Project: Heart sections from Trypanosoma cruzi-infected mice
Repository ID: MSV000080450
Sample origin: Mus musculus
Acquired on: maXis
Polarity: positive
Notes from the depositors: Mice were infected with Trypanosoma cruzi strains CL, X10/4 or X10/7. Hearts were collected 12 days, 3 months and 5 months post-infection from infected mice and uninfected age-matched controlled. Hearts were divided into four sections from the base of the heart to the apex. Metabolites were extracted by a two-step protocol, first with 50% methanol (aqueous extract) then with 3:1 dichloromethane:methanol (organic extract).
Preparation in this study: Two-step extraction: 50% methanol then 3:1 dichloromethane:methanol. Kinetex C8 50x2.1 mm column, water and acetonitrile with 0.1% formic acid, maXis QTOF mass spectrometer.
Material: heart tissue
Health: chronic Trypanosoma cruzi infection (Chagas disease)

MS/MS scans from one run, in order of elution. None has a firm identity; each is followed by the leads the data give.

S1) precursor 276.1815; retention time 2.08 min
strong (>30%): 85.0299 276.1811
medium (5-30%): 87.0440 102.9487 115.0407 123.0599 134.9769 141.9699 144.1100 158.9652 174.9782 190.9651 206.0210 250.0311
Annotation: Best ion formula, uncertain: C13H26NO5+. This scan alone may not settle the call. Much of the strong signal is not assigned to this ion.

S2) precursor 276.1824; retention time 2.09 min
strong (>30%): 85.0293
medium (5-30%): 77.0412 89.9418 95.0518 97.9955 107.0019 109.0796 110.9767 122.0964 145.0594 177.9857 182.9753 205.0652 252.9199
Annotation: Best ion formula, uncertain: C13H26NO5+. This scan alone may not settle the call. Estimated probability 0.85.
Peak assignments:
122.0964 C8H12N+
95.0518 C6H7O+
85.0293 C4H5O2+
77.0412 C6H5+

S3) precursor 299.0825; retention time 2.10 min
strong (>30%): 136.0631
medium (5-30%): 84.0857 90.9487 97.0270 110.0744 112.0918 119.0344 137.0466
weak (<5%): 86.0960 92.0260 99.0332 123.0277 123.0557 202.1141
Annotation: Formula candidates: C11H15N4O4S+ (score 0.23, explains 78%). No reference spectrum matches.

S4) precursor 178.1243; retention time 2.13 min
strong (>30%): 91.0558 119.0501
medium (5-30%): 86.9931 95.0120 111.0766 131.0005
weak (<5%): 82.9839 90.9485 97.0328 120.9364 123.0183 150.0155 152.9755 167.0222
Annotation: The ion is C11H16NO+. This scan alone may not settle the call. Estimated probability 0.98.
Peak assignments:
119.0501 C8H7O+
91.0558 C7H7+
Ranked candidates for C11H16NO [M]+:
trimethyl(phenacyl)azanium, C[N+](C)(C)CC(=O)c1ccccc1 (0.17)
(2-formylphenyl)methyl-trimethylazanium, C[N+](C)(C)Cc1ccccc1C=O (0.04)
[(E)-2-(4-hydroxyphenyl)ethenyl]-trimethylazanium, C[N+](C)(C)C=Cc1ccc(O)cc1 (0.04)
other (0.75)

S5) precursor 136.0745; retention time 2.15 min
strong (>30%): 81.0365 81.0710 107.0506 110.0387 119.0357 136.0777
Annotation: The ion is C6H11NNaO+. This ion alone may not settle the call. Much of the strong signal is not assigned to this ion.

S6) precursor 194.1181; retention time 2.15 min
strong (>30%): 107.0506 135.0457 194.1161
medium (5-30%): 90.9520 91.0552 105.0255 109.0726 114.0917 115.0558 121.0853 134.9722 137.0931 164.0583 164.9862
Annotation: Mass differences fit C3H9N to 135.0457. Formula candidates: C11H16NO2+ (score 0.18, explains 45%). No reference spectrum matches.

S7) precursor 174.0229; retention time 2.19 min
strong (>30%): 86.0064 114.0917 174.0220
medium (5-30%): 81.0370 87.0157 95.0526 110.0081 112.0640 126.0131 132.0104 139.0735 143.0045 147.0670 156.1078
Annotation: Best ion formula, uncertain: C6H8NO3S+. This scan alone may not settle the call. Estimated probability 0.78.
Peak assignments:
174.0220 C6H8NO3S+ (precursor)
110.0081 C5H4NS+
86.0064 C3H4NS+

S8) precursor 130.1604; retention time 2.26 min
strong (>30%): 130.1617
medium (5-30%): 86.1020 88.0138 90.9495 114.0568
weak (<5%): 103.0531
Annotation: Best ion formula, uncertain: C8H20N+.

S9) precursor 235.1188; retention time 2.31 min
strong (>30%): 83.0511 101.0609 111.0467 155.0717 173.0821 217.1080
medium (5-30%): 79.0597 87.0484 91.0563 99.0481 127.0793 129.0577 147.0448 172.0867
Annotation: [M+H]+ of C10H18O6; best candidate, uncertain: bis(2-hydroxyethyl) hexanedioate, O=C(CCCCC(=O)OCCO)OCCO. Likely class: Fatty Acyls. Estimated probability 0.68.
Peak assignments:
217.1080 C10H17O5+
173.0821 C8H13O4+
155.0717 C8H11O3+
147.0448 C9H7O2+
129.0577 C6H9O3+
111.0467 C6H7O2+
101.0609 C5H9O2+
91.0563 C7H7+
83.0511 C5H7O+
Ranked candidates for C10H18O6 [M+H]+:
bis(2-hydroxyethyl) hexanedioate, O=C(CCCCC(=O)OCCO)OCCO (0.68)
other (0.32)

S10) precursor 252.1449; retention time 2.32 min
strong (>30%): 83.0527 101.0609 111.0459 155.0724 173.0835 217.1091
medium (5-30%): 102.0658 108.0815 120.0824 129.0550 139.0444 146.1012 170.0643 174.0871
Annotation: Best ion formula, uncertain: C10H22NO6+. This ion alone may not settle the call. Estimated probability 0.86.
Peak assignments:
217.1091 C10H17O5+
173.0835 C8H13O4+
155.0724 C8H11O3+
129.0550 C6H9O3+
111.0459 C6H7O2+
101.0609 C5H9O2+

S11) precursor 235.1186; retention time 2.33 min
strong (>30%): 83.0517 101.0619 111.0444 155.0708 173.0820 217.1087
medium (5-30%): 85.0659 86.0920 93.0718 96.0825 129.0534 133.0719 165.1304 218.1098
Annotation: [M+H]+ of C10H18O6; best candidate, uncertain: bis(2-hydroxyethyl) hexanedioate, O=C(CCCCC(=O)OCCO)OCCO. Likely class: Fatty Acyls. Estimated probability 0.68.
Peak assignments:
217.1087 C10H17O5+
173.0820 C8H13O4+
155.0708 C8H11O3+
111.0444 C6H7O2+
101.0619 C5H9O2+
93.0718 C7H9+
85.0659 C5H9O+
83.0517 C5H7O+
Ranked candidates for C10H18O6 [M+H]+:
bis(2-hydroxyethyl) hexanedioate, O=C(CCCCC(=O)OCCO)OCCO (0.68)
other (0.32)

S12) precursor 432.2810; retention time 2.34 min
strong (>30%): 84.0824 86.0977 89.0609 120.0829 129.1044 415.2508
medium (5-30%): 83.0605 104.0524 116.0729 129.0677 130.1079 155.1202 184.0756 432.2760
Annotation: Fragments with one fitting formula: 116.0729 C5H10NO2+, 89.0609 C4H9O2+, 86.0977 C5H12N+, 84.0824 C5H10N+. Possible markers: 89.0609 (polyethylene glycol unit), 84.0824 (lysine or pipecolate immonium). Formula: undetermined. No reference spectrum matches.

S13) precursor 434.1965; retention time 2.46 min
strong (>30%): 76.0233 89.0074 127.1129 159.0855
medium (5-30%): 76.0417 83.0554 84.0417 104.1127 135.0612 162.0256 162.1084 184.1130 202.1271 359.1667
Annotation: Likely formula C18H31N3O7S ([M+H]+, ion C18H32N3O7S+). This scan alone may not settle the call. Estimated probability 0.92.
Peak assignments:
359.1667 C16H27N2O5S+
184.1130 C13H14N+
162.1084 C6H16N3S+
159.0855 C8H15OS+
135.0612 C4H11N2OS+
127.1129 C8H15O+
89.0074 C3H5OS+
76.0417 C2H6NO2+
76.0233 C2H6NS+
Ranked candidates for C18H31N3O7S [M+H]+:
CCCCCC(=O)CCSCC(NC(=O)CCC(N)C(=O)O)C(=O)NCC(=O)O (in silico) (0.13)
CCCCCC(CC=O)SCC(NC(=O)CCC(N)C(=O)O)C(=O)NCC(=O)O (0.10)
other (0.77)

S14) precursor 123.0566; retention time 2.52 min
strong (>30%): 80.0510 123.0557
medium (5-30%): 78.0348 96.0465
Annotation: [M+H]+ of C6H6N2O, probably Nicotinamide, NC(=O)c1cccnc1. Likely class: Pyridines and derivatives. This scan alone may not settle the call. Estimated probability 0.81.
Peak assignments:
123.0557 C6H7N2O+ (precursor)
96.0465 C5H6NO+
80.0510 C5H6N+
78.0348 C5H4N+
Ranked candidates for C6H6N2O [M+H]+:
Nicotinamide, NC(=O)c1cccnc1 (0.81)
other (0.19)

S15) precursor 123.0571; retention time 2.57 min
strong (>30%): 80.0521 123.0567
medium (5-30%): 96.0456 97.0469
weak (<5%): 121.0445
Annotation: [M+H]+ of C6H6N2O, probably Nicotinamide, NC(=O)c1cccnc1. Estimated probability 0.71.
Peak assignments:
123.0567 C6H7N2O+ (precursor)
96.0456 C5H6NO+
80.0521 C5H6N+
Ranked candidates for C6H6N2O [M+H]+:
Nicotinamide, NC(=O)c1cccnc1 (0.71)
other (0.29)
